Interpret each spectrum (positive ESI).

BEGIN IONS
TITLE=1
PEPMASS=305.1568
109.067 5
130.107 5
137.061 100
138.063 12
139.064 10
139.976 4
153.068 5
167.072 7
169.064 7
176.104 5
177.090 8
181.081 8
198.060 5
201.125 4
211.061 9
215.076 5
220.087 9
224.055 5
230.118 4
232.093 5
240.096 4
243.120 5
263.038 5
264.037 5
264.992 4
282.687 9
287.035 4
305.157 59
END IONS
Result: The ion is C12H26NaO7+. This ion alone may not settle the call. RT = 83 s

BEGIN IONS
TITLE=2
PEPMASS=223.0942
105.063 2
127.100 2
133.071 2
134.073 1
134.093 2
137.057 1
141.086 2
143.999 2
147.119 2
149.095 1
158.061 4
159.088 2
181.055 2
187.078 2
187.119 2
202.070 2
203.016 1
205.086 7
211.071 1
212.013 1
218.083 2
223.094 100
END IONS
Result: The ion is C10H16NaO4+. This scan alone may not settle the call. RT = 84 s

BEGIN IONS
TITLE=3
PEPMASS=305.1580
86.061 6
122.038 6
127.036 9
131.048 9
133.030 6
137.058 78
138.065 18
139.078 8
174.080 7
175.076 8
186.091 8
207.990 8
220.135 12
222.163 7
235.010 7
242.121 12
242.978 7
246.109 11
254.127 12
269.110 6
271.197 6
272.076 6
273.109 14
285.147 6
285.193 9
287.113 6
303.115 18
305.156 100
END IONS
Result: Best ion formula, uncertain: C12H26NaO7+. This ion alone may not settle the call. RT = 84 s

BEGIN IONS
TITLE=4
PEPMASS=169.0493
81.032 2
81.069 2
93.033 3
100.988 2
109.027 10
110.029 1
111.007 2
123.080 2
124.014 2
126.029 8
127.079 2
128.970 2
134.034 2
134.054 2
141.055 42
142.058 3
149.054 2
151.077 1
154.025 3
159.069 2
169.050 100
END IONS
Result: Likely formula C8H8O4 ([M+H]+, ion C8H9O4+). This scan alone may not settle the call. RT = 89 s.
Chance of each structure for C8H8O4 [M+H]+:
  2,6-Dimethoxyquinone, COC1=CC(=O)C=C(OC)C1=O (0.16)
  2,5-Dimethoxy-1,4-benzoquinone, COC1=CC(=O)C(OC)=CC1=O (0.12)
  4,5-dimethoxycyclohexa-3,5-diene-1,2-dione, COC1=CC(=O)C(=O)C=C1OC (0.05)
  3,5-dimethoxycyclohexa-3,5-diene-1,2-dione, COC1=CC(=O)C(=O)C(OC)=C1 (0.03)
  other (0.64)
Assigned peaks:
  93.033 C6H5O+ (C2H4O3 lost)
  109.027 C6H5O2+ (C2H4O2 lost)
  111.007 C5H3O3+ (C3H6O lost)
  141.055 C7H9O3+ (CO lost)
  169.050 C8H9O4+ (precursor)

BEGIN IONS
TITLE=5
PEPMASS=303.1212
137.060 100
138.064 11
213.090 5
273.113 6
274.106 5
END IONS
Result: Best ion formula, uncertain: C17H19O5+. This scan alone may not settle the call. RT = 92 s.
Assigned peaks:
  137.060 C8H9O2+ (C9H10O3 lost)
  213.090 C14H13O2+ (C3H6O3 lost)
  273.113 C16H17O4+ (CH2O lost)

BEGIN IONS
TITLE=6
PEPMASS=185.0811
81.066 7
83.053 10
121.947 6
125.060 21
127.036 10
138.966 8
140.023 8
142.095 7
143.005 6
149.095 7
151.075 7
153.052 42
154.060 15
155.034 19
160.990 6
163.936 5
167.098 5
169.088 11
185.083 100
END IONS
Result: Precursor loses C2H7N to 140.023, C2H4O2 to 125.060. Low-mass fragments fit 155.034 C7H7O4+, 125.060 C7H9O2+. RT = 94 s

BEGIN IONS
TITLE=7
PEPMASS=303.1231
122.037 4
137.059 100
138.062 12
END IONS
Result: Likely formula C17H18O5 ([M+H]+, ion C17H19O5+). This scan alone may not settle the call. RT = 95 s.
Assigned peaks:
  137.059 C8H9O2+ (C9H10O3 lost)

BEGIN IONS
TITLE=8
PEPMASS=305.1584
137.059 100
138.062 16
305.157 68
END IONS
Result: [M+Na]+ of C12H26O7; a weak lead is Hexaethylene glycol, OCCOCCOCCOCCOCCOCCO or something close to it. This ion alone may not settle the call. RT = 97 s.
Assigned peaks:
  137.059 C8H9O2+ (C4H17NaO5 lost)
  305.157 C12H26NaO7+ (precursor)

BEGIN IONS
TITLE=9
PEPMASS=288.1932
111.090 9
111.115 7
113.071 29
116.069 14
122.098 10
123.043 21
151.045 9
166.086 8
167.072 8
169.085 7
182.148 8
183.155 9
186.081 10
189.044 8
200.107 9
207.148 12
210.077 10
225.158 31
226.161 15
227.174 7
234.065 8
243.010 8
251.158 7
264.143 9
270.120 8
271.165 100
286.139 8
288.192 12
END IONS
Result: Likely formula C13H25N3O4 ([M+H]+, ion C13H26N3O4+). This scan alone may not settle the call. RT = 100 s.
Assigned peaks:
  113.071 C5H9N2O+ (C8H17NO3 lost)
  123.043 C7H7O2+ (C6H19N3O2 lost)
  227.174 C12H23N2O2+ (CH3NO2 lost)
  271.165 C13H23N2O4+ (NH3 lost)
  288.192 C13H26N3O4+ (precursor)

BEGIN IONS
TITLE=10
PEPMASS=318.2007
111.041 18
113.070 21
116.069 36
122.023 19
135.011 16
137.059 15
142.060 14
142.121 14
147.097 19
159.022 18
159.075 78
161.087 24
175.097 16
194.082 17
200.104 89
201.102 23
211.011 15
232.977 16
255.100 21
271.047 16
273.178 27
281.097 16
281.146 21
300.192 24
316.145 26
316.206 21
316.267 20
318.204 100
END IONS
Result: Precursor loses CH3NO to 273.178. Low-mass fragments fit 142.060 C5H8N3O2+. RT = 104 s

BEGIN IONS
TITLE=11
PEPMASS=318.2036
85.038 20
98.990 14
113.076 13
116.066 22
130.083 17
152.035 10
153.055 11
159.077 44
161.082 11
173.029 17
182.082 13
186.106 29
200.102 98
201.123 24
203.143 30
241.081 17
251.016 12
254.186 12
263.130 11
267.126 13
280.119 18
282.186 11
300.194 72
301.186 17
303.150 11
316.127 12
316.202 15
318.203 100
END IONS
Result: Precursor loses H2O to 300.194, CH2O2 + H2O to 254.186. RT = 105 s

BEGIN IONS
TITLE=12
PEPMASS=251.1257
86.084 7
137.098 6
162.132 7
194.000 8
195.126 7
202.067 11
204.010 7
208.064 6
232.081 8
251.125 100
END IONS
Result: Best ion formula, uncertain: C12H20NaO4+. This scan alone may not settle the call. RT = 105 s

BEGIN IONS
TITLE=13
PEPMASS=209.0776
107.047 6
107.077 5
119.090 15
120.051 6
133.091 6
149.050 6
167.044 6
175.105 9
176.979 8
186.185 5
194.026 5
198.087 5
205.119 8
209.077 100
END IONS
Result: Best ion formula, uncertain: C9H14NaO4+. This scan alone may not settle the call. RT = 106 s

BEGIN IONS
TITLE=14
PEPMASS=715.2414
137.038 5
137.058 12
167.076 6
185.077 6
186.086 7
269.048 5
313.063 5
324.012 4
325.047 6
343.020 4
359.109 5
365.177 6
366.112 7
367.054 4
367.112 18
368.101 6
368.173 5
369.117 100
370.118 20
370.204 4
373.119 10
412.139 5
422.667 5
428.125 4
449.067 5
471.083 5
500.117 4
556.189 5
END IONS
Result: Best ion formula, uncertain: C32H43O18+. This scan alone may not settle the call. RT = 106 s.
Assigned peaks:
  367.112 C28H15O+
  369.117 C17H21O9+

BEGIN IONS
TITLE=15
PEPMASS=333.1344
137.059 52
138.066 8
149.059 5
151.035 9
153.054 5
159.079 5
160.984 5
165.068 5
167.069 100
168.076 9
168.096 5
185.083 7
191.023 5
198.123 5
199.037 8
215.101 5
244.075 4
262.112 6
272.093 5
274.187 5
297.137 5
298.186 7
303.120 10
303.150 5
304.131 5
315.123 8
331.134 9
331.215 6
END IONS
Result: Best ion formula, uncertain: C18H21O6+. RT = 106 s.
Assigned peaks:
  137.059 C8H9O2+ (C10H12O4 lost)
  149.059 C9H9O2+ (C9H12O4 lost)
  153.054 C8H9O3+ (C10H12O3 lost)
  159.079 C11H11O+ (C7H10O5 lost)
  167.069 C9H11O3+ (C9H10O3 lost)
  315.123 C18H19O5+ (H2O lost)

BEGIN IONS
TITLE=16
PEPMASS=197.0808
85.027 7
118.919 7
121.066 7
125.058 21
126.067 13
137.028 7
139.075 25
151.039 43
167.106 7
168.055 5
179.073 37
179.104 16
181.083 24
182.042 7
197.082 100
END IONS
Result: Likely formula C10H12O4 ([M+H]+, ion C10H13O4+). RT = 107 s

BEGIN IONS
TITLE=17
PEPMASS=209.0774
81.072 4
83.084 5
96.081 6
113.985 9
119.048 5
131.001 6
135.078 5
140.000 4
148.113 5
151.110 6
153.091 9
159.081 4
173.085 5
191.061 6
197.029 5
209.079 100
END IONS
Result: Best ion formula, uncertain: C9H14NaO4+. This scan alone may not settle the call. RT = 108 s

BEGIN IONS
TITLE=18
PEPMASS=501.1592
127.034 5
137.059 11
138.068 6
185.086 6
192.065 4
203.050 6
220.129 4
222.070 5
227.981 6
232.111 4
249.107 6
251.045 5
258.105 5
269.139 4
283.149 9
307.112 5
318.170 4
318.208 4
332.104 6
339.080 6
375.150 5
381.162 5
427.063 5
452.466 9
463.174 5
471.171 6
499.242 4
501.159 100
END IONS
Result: Best ion formula, uncertain: C20H30NaO13+. This scan alone may not settle the call. RT = 109 s

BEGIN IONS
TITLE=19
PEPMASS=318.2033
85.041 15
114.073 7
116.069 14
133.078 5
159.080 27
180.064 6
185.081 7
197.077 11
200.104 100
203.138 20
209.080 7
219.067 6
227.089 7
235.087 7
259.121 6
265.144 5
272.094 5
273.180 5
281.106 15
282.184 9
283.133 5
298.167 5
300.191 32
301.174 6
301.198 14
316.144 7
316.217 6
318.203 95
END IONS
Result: Tentative formulas, best first: C14H28N3O5+ 0.42. RT = 110 s
